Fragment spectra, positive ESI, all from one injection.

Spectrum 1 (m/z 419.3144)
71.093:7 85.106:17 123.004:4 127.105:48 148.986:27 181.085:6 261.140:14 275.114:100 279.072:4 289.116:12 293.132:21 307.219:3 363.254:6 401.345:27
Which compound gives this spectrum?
Ion formula probably C26H43O4+. This scan alone may not settle the call. Some main peaks are unassigned, so the spectrum may be mixed. Elutes at 2467 s.

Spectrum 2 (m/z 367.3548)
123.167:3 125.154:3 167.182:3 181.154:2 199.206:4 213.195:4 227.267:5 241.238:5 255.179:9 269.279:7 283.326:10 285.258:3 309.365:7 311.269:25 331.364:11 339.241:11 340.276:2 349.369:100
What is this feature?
Ion formula probably C24H47O2+. Some main peaks are unassigned, so the spectrum may be mixed. Elutes at 2535 s.

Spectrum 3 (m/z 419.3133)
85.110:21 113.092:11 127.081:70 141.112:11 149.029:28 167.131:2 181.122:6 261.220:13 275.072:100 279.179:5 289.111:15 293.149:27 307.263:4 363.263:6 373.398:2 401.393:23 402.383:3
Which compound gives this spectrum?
Ion formula probably C26H43O4+. Some main peaks are unassigned, so the spectrum may be mixed. Elutes at 2405 s.

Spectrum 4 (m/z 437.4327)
95.085:50[C7H11+] 97.101:74[C7H13+] 109.101:100[C8H13+] 111.116:86[C8H15+] 123.116:89[C9H15+] 125.132:36[C9H17+] 127.111:20[C8H15O+] 137.132:62[C10H17+] 139.148:8[C10H19+] 149.132:21[C11H17+] 151.148:85[C11H19+] 165.163:30[C12H21+] 177.163:10[C13H21+] 179.179:13[C13H23+] 191.179:22[C14H23+] 193.195:16[C14H25+] 381.291:32 437.433:13[C29H57O2+ precursor]
Which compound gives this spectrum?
C29H57O2+; most likely C29H56O2 as [M+H]+. No structure assigned. Estimated probability 0.86. Elutes at 2460 s.

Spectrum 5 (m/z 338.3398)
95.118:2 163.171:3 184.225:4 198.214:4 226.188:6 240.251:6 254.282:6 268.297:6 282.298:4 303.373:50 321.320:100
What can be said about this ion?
Ion formula probably C22H44NO+. This scan alone may not settle the call. Some main peaks are unassigned, so the spectrum may be mixed. Elutes at 2460 s.

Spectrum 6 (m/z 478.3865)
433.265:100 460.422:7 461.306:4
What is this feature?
Ion formula probably C29H52NO4+. Some main peaks are unassigned, so the spectrum may be mixed. Elutes at 2530 s.

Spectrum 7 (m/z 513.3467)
401.222:25[C24H34O3P+] 457.285:100[C28H42O3P+] 513.347:13[C32H50O3P+ precursor]
Annotation?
Ion formula probably C32H50O3P+. Estimated probability 0.72. Elutes at 2484 s.
Candidates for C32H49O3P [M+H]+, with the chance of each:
  CC(C)COp1oc2c(C(C)(C)C)cc(C(C)(C)C)cc2c2cc(C(C)(C)C)cc(C(C)(C)C)c2o1 0.12
  CCCCOp1oc2c(C(C)(C)C)cc(C(C)(C)C)cc2c2cc(C(C)(C)C)cc(C(C)(C)C)c2o1 (in silico) 0.08
  CC(C)COp1oc2c(CC(C)C)cc(CC(C)C)cc2c2cc(CC(C)C)cc(CC(C)C)c2o1 0.04
  other 0.76

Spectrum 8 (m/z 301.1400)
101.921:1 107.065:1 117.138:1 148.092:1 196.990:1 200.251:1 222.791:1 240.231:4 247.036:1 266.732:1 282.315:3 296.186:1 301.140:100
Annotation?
Ion formula probably C16H22NaO4+. This scan alone may not settle the call. Elutes at 2523 s.

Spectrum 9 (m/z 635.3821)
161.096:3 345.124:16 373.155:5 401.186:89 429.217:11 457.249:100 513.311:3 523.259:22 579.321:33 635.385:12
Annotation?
Precursor loses C4H8 to 579.321. Tentative formulas, best first: C39H56O5P+, score 0.41. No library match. Elutes at 2541 s.

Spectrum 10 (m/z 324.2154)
123.147:4 139.185:2 205.185:2 279.158:100[C16H23O4+] 306.343:20 307.340:3
What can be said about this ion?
Ion formula probably C18H30NO4+. Estimated probability 0.80. Elutes at 2449 s.
Candidates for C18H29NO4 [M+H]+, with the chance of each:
  CC(C)=CCC=C1CCC(C(=O)O)C(C(=O)OCCN(C)C)C1 0.16
  CC(C)=CC1C=C(C)C(C)C(C(=O)O)C1C(=O)OCCN(C)C 0.13
  CN(C)CCOC(=O)C1CC2=C(CCCC2(C)C)CC1C(=O)O 0.05
  other 0.66

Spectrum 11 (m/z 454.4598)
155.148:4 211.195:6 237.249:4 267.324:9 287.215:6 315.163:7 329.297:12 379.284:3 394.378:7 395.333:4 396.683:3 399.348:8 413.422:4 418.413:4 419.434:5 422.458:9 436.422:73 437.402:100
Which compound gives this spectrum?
Ion formula probably C29H60NO2+. This ion alone may not settle the call. Some main peaks are unassigned, so the spectrum may be mixed. Elutes at 2456 s.

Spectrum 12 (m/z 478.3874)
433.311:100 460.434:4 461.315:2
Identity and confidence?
Ion formula probably C29H52NO4+. Some main peaks are unassigned, so the spectrum may be mixed. Elutes at 2462 s.

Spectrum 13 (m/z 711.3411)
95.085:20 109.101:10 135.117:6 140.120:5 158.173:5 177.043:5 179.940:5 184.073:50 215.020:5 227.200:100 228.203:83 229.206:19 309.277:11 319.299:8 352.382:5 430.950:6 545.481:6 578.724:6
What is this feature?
By mass alone: 109.101 C8H13+, 95.085 C7H11+. No confident formula. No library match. Elutes at 2454 s.

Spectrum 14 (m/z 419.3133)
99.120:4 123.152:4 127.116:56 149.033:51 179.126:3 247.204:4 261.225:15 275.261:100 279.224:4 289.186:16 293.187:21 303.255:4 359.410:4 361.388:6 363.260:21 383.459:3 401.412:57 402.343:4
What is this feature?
Ion formula probably C26H43O4+. Elutes at 2534 s.

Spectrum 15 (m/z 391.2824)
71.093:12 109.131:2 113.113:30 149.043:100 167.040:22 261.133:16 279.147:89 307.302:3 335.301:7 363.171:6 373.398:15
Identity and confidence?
Ion formula probably C24H39O4+. This scan alone may not settle the call. Some main peaks are unassigned, so the spectrum may be mixed. Elutes at 2397 s.

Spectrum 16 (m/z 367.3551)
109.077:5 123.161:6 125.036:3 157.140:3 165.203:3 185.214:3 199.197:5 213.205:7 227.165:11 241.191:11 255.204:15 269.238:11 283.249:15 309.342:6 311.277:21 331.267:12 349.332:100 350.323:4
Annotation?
Ion formula probably C24H47O2+. Some main peaks are unassigned, so the spectrum may be mixed. Elutes at 2444 s.

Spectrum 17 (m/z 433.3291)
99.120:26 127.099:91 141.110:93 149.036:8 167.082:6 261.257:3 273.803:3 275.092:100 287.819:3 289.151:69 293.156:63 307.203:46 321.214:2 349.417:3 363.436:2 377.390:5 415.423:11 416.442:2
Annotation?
Ion formula probably C27H45O4+. This scan alone may not settle the call. Some main peaks are unassigned, so the spectrum may be mixed. Elutes at 2414 s.

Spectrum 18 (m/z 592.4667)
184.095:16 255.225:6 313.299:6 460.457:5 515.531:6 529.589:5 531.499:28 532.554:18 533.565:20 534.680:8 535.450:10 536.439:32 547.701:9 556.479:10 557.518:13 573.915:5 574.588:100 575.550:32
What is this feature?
The ion is C32H67NO6P+. This scan alone may not settle the call. Elutes at 2432 s.

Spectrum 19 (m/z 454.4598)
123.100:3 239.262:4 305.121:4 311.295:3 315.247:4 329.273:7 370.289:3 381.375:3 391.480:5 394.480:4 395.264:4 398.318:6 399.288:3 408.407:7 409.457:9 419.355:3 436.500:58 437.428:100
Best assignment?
Ion formula probably C29H60NO2+. This scan alone may not settle the call. Elutes at 2394 s.

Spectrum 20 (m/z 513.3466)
401.223:23[C24H34O3P+] 457.285:100[C28H42O3P+] 513.347:15[C32H50O3P+ precursor]
What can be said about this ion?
Ion formula probably C32H50O3P+. Estimated probability 0.72. Elutes at 2544 s.
Candidates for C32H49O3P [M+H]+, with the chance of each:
  CC(C)COp1oc2c(C(C)(C)C)cc(C(C)(C)C)cc2c2cc(C(C)(C)C)cc(C(C)(C)C)c2o1 0.12
  CCCCOp1oc2c(C(C)(C)C)cc(C(C)(C)C)cc2c2cc(C(C)(C)C)cc(C(C)(C)C)c2o1 (in silico) 0.08
  CC(C)COp1oc2c(CC(C)C)cc(CC(C)C)cc2c2cc(CC(C)C)cc(CC(C)C)c2o1 0.04
  other 0.76

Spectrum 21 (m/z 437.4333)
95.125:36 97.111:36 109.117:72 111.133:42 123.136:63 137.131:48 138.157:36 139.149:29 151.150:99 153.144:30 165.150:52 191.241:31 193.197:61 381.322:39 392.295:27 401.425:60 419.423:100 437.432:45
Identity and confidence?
Ion formula probably C29H57O2+. Some main peaks are unassigned, so the spectrum may be mixed. Elutes at 2398 s.

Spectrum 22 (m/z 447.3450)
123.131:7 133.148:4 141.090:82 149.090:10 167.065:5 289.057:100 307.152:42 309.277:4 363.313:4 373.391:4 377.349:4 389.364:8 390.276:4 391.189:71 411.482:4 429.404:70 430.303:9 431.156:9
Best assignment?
Ion formula probably C28H47O4+. Some main peaks are unassigned, so the spectrum may be mixed. Elutes at 2472 s.

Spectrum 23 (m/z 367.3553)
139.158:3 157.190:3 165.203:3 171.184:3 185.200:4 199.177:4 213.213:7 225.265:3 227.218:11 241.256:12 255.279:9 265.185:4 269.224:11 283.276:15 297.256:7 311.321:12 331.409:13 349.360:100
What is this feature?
Ion formula probably C24H47O2+. Some main peaks are unassigned, so the spectrum may be mixed. Elutes at 2383 s.

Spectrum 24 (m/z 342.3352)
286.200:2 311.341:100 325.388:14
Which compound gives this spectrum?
Ion formula probably C21H44NO2+. Elutes at 2469 s.

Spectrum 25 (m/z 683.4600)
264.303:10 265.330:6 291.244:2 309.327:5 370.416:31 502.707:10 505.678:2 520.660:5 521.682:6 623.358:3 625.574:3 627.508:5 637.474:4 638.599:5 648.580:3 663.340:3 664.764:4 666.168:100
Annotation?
Ion formula probably C40H63N2O7+. This ion alone may not settle the call. Some main peaks are unassigned, so the spectrum may be mixed. Elutes at 2538 s.

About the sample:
Sample origin: Homo sapiens
Mass spectrometer: LTQ Orbitrap Velos
Time: 0 h
Material: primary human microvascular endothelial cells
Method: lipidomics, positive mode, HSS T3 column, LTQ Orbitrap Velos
Extract: MPLEx chloroform phase (lipids)
Treatment: mock infection
Study: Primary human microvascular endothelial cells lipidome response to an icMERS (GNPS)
